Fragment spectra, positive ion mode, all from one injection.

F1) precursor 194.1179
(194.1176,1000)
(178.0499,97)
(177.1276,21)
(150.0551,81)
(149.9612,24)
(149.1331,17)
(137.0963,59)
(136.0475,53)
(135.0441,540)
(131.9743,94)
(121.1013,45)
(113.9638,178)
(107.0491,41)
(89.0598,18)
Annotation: Likely formula C11H15NO2 ([M+H]+, ion C11H16NO2+). Confidence 0.72. Observed at 3.4 min.
Fragment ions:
194.1176 precursor
150.0551 C8H8NO2+ (C3H8 lost)
137.0963 C9H13O+ (C2H3NO lost)
135.0441 C8H7O2+ (C3H9N lost)
121.1013 C9H13+ (C2H3NO2 lost)
107.0491 C7H7O+ (C4H9NO lost)

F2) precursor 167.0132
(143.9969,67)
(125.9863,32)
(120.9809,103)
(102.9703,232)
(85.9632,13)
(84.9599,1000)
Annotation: Likely inorganic or metal-containing ion. Confidence 0.80. Observed at 3.4 min.

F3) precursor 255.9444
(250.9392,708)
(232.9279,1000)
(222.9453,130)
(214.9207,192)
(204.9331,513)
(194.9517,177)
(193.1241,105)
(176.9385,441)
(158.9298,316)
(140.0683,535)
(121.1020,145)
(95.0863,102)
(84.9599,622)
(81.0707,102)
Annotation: Likely inorganic or metal-containing ion. Confidence 0.80. Observed at 3.4 min.

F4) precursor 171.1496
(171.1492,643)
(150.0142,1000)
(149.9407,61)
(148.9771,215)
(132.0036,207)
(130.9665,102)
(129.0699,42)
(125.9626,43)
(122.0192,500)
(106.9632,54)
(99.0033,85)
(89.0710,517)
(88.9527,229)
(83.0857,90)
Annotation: Ion formula probably C9H19N2O+. This spectrum alone may not be enough to confirm it. Some main peaks are unassigned, so the spectrum may be mixed. Observed at 3.4 min.

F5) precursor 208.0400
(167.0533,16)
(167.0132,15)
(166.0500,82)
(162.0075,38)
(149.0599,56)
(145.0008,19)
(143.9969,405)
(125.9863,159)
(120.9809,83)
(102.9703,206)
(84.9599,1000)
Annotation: Probably not a sample metabolite as such: calcium adduct ion, CaC7H10N3O2+. Confidence 0.80. Observed at 3.4 min.

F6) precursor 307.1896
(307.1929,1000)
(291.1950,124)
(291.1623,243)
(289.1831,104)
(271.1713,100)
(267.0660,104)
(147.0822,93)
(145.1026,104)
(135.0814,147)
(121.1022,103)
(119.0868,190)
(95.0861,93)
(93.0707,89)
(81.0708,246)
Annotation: Ion formula probably C18H27O4+. Confidence 0.78. Observed at 3.4 min.
Fragment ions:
307.1929 precursor
271.1713 C18H23O2+ (2 H2O lost)
135.0814 C9H11O+
121.1022 C9H13+
95.0861 C7H11+
93.0707 C7H9+
81.0708 C6H9+

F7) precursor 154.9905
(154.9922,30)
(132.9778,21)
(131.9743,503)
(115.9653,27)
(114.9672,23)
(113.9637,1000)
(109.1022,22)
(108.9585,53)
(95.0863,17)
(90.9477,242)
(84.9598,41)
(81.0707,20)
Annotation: Likely inorganic or metal-containing ion. Confidence 0.80. Observed at 3.4 min.

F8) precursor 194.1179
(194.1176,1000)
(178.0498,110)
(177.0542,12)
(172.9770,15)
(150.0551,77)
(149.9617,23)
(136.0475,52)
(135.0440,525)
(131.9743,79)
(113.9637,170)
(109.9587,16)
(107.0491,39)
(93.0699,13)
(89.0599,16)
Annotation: Likely formula C11H15NO2 ([M+H]+, ion C11H16NO2+). Confidence 0.73. Observed at 3.5 min.
Fragment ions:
194.1176 precursor
150.0551 C8H8NO2+ (C3H8 lost)
135.0440 C8H7O2+ (C3H9N lost)
107.0491 C7H7O+ (C4H9NO lost)

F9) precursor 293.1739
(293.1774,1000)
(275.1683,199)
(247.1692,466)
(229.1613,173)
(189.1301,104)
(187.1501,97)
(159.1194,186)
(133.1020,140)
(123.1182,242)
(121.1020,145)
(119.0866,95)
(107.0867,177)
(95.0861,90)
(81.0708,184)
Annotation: Precursor loses CH2O2 to 247.1692. By mass alone: 133.1020 C10H13+, 121.1020 C9H13+, 119.0866 C9H11+, 107.0867 C8H11+, 95.0861 C7H11+, 81.0708 C6H9+. No confident formula. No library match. Observed at 3.5 min.

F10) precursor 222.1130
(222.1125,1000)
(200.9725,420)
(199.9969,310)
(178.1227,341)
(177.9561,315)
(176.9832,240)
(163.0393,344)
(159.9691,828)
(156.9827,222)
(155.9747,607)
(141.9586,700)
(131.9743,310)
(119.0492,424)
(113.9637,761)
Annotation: Ion formula probably C12H16NO3+. This scan alone may not settle the call. Some main peaks are unassigned, so the spectrum may be mixed. Observed at 3.5 min.

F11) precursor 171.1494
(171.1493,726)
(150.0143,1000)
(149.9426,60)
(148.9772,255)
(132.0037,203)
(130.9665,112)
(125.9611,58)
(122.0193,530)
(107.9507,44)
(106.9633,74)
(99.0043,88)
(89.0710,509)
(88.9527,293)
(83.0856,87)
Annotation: Ion formula probably C9H19N2O+. This spectrum alone may not be enough to confirm it. Some main peaks are unassigned, so the spectrum may be mixed. Observed at 3.5 min.

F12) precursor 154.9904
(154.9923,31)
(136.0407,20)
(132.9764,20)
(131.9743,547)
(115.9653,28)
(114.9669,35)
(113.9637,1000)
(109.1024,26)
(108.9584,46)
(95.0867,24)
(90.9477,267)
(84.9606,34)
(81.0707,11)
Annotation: Likely inorganic or metal-containing ion. Confidence 0.80. Observed at 3.5 min.

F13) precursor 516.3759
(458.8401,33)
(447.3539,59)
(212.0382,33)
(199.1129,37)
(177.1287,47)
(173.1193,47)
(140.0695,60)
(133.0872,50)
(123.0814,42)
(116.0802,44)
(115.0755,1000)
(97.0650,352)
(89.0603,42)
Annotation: Ion formula probably C24H54NO10+. This scan alone may not settle the call. Confidence 0.71. Observed at 3.5 min.
Fragment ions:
177.1287 C12H17O+
133.0872 C6H13O3+
123.0814 C8H11O+
115.0755 C6H11O2+
97.0650 C6H9O+
89.0603 C4H9O2+

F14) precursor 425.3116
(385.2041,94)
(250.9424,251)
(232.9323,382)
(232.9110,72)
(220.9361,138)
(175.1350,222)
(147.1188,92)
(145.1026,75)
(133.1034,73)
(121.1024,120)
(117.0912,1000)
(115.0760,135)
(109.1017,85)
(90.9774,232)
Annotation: Likely PPG (7), CC(O)COC(C)COC(C)COC(C)COC(C)COC(C)COC(C)CO (C21H44O8, [M+H]+). Class: Organooxygen compounds. Confidence 0.74. Observed at 3.6 min.
Candidates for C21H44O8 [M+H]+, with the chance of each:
PPG (7), CC(O)COC(C)COC(C)COC(C)COC(C)COC(C)COC(C)CO, p=0.74
CC(O)COCC(C)OCC(C)OCC(C)OCC(C)OCC(C)OCC(C)O, p=0.04
other, p=0.22
Fragment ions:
121.1024 C9H13+
117.0912 C6H13O2+
115.0760 C6H11O2+
109.1017 C8H13+

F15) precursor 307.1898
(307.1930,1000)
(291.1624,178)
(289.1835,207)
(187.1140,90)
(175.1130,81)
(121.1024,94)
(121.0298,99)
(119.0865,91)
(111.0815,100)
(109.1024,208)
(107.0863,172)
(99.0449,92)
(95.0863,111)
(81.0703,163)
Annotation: Ion formula probably C18H27O4+. Confidence 0.59. Observed at 3.6 min.
Fragment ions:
307.1930 precursor
175.1130 C12H15O+
121.1024 C9H13+
119.0865 C9H11+
111.0815 C7H11O+
109.1024 C8H13+
107.0863 C8H11+
99.0449 C5H7O2+
95.0863 C7H11+
81.0703 C6H9+

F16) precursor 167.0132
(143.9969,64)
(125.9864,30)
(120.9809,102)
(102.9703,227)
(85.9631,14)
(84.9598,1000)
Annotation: Likely inorganic or metal-containing ion. Confidence 0.80. Observed at 3.6 min.

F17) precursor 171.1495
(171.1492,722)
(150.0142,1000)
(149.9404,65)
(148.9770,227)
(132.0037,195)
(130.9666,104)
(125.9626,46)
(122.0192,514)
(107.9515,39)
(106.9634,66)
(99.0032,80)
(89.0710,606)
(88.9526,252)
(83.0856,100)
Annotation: Ion formula probably C9H19N2O+. This spectrum alone may not be enough to confirm it. Some main peaks are unassigned, so the spectrum may be mixed. Observed at 3.6 min.

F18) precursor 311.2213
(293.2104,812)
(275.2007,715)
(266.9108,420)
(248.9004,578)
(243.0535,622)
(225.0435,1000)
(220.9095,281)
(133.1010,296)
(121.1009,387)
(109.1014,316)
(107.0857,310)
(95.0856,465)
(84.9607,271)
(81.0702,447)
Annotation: Composition C18H31O4+; not identified further. Observed at 3.6 min.

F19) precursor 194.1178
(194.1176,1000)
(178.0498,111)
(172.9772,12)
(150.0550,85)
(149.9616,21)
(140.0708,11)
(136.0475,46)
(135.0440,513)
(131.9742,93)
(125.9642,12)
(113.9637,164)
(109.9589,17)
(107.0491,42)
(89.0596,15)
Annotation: Likely formula C11H15NO2 ([M+H]+, ion C11H16NO2+). Confidence 0.73. Observed at 3.7 min.
Fragment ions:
194.1176 precursor
150.0550 C8H8NO2+ (C3H8 lost)
135.0440 C8H7O2+ (C3H9N lost)
107.0491 C7H7O+ (C4H9NO lost)

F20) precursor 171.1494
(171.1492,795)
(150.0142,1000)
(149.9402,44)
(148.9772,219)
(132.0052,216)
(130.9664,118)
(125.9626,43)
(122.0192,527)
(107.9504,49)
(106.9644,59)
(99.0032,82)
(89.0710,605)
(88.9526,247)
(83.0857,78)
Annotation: Ion formula probably C9H19N2O+. This spectrum alone may not be enough to confirm it. Some main peaks are unassigned, so the spectrum may be mixed. Observed at 3.7 min.

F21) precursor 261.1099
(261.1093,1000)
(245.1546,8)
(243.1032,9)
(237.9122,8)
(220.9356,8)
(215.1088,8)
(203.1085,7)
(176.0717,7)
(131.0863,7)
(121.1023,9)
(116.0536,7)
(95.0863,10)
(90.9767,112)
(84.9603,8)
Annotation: Ion formula probably C13H18NaO4+. This scan alone may not settle the call. Observed at 3.7 min.

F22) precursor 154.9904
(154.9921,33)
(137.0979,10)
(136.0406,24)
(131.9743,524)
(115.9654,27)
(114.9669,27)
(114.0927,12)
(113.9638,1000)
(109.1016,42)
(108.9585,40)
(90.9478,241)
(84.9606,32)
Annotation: Likely inorganic or metal-containing ion. Confidence 0.80. Observed at 3.7 min.

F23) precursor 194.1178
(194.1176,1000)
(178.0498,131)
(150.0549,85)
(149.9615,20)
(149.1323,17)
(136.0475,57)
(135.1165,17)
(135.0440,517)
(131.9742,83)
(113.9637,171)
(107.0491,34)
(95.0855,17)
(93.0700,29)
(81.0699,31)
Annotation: Likely formula C11H15NO2 ([M+H]+, ion C11H16NO2+). Confidence 0.72. Observed at 3.8 min.
Fragment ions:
194.1176 precursor
150.0549 C8H8NO2+ (C3H8 lost)
135.0440 C8H7O2+ (C3H9N lost)
107.0491 C7H7O+ (C4H9NO lost)
93.0700 C7H9+
81.0699 C6H9+

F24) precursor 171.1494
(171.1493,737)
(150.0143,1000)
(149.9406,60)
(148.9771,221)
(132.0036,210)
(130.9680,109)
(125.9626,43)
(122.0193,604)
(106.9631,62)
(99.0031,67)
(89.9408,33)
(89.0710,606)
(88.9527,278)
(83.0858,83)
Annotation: Ion formula probably C9H19N2O+. This spectrum alone may not be enough to confirm it. Some main peaks are unassigned, so the spectrum may be mixed. Observed at 3.8 min.

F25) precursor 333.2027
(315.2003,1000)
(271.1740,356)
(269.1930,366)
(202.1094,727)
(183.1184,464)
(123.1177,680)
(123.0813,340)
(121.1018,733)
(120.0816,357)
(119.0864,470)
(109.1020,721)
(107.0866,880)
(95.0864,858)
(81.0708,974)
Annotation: By mass alone: 123.1177 C9H15+, 123.0813 C8H11O+, 121.1018 C9H13+, 120.0816 C8H10N+, 119.0864 C9H11+, 109.1020 C8H13+, 107.0866 C8H11+, 95.0864 C7H11+, 81.0708 C6H9+. No confident formula. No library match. Observed at 3.8 min.

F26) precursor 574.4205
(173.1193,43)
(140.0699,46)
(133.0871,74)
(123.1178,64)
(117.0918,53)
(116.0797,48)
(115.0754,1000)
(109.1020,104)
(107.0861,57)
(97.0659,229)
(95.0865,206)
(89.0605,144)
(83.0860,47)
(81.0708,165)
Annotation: Likely formula C27H56O11 ([M+NH4]+, ion C27H60NO11+). Class: Organooxygen compounds. This scan alone may not settle the call. Confidence 0.77. Observed at 3.8 min.
Candidates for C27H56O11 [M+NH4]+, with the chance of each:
CC(CO)OCC(C)OCC(C)OCC(C)OCC(C)OCC(C)OCC(C)OCCOCCOCCO (in silico), p=0.10
other, p=0.90
Fragment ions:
133.0871 C6H13O3+
123.1178 C9H15+
117.0918 C6H13O2+
115.0754 C6H11O2+
109.1020 C8H13+
107.0861 C8H11+
97.0659 C6H9O+
95.0865 C7H11+
89.0605 C4H9O2+
83.0860 C6H11+
81.0708 C6H9+

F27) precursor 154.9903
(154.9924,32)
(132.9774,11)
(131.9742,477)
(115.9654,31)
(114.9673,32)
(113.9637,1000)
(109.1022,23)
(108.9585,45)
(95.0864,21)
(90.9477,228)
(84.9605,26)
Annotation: Likely inorganic or metal-containing ion. Confidence 0.80. Observed at 3.8 min.

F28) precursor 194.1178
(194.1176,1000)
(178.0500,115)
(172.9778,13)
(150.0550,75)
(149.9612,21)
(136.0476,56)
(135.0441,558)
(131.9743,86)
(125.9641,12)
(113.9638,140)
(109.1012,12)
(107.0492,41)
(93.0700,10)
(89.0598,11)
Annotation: Likely formula C11H15NO2 ([M+H]+, ion C11H16NO2+). Confidence 0.74. Observed at 3.9 min.
Fragment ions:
194.1176 precursor
150.0550 C8H8NO2+ (C3H8 lost)
135.0441 C8H7O2+ (C3H9N lost)
107.0492 C7H7O+ (C4H9NO lost)

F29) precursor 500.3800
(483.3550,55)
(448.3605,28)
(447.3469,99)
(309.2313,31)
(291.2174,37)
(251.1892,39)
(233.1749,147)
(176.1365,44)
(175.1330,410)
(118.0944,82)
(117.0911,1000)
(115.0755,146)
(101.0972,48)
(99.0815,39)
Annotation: Likely PPG (8), CC(O)COC(C)COC(C)COC(C)COC(C)COC(C)COC(C)COC(C)CO (C24H50O9, [M+NH4]+). Class: Organooxygen compounds. Confidence 0.77. Observed at 3.9 min.
Candidates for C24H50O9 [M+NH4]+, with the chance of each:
PPG (8), CC(O)COC(C)COC(C)COC(C)COC(C)COC(C)COC(C)COC(C)CO, p=0.77
OCCCOCCCOCCCOCCCOCCCOCCCOCCCOCCCO, p=0.05
CC(O)COC(C)COC(C)COC(C)COCC(C)OCC(C)OCC(C)OCC(C)O, p=0.04
other, p=0.14
Fragment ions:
483.3550 C24H51O9+ (NH3 lost)
233.1749 C12H25O4+
175.1330 C9H19O3+
117.0911 C6H13O2+
115.0755 C6H11O2+
101.0972 C6H13O+

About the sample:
Organism: Zea mays
MS platform: Q-Exactive
Preparation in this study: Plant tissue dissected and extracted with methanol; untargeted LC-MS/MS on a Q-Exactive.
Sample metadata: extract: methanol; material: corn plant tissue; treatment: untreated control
Dataset: Corn-Bacillus Interaction V
Tags: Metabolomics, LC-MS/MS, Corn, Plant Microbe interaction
